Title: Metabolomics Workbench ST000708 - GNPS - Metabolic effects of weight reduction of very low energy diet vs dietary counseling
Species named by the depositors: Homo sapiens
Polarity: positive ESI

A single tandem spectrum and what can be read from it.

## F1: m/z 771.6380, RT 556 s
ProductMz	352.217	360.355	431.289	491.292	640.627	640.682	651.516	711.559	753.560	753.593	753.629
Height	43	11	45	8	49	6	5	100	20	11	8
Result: Best ion formula, uncertain: C51H83N2O3+. Another ion of the same compound would help confirm this. Estimated probability 0.66.
Peak formulas, by exact mass: m/z 753.629 C51H81N2O2+ (H2O lost); m/z 711.559 C48H73NO3+•; m/z 352.217 C22H28N2O2+•
